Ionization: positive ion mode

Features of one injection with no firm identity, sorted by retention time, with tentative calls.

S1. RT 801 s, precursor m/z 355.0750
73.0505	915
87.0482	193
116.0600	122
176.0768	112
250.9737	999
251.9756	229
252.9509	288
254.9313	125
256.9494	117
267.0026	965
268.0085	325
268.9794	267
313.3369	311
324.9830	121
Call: Likely inorganic or metal-containing ion.

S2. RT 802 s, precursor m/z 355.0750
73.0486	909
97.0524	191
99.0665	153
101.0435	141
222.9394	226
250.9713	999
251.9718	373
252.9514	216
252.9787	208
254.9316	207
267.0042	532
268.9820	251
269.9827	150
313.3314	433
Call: Likely inorganic or metal-containing ion. A better scan would help confirm this.

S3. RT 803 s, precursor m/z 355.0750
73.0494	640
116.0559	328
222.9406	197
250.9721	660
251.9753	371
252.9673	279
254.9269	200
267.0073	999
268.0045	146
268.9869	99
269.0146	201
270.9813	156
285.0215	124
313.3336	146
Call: Likely inorganic or metal-containing ion. A better scan would help confirm this.

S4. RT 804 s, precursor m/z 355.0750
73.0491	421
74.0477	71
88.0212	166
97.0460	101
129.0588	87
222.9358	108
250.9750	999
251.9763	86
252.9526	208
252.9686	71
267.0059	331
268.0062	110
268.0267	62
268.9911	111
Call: Likely inorganic or metal-containing ion. A better scan would help confirm this.

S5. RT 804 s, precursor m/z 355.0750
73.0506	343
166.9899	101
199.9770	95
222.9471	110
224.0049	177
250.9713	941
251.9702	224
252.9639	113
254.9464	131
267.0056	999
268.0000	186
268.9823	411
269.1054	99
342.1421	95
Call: Likely inorganic or metal-containing ion. A better scan would help confirm this.

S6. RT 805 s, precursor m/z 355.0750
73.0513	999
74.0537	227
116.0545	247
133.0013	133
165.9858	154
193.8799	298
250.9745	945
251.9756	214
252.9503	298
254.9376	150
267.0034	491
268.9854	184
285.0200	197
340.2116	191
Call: Likely inorganic or metal-containing ion. A better scan would help confirm this.

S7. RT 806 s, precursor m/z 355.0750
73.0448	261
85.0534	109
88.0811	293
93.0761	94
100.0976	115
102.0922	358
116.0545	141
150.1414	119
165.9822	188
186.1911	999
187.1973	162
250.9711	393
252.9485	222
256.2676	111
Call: Likely inorganic or metal-containing ion. A better scan would help confirm this.

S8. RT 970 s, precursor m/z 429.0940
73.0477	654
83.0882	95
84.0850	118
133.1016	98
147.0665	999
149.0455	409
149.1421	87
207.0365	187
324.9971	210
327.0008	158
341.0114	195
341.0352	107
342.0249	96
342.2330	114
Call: Likely siloxane background ion. A better scan would help confirm this.

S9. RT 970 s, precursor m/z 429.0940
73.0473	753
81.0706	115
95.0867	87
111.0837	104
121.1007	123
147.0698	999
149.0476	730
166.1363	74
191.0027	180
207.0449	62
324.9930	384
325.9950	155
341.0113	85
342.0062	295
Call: Likely siloxane background ion. A better scan would help confirm this.

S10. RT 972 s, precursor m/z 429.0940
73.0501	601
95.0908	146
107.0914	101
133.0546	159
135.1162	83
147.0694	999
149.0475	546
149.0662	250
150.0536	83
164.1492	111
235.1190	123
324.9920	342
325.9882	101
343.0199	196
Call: Likely siloxane background ion. A better scan would help confirm this.
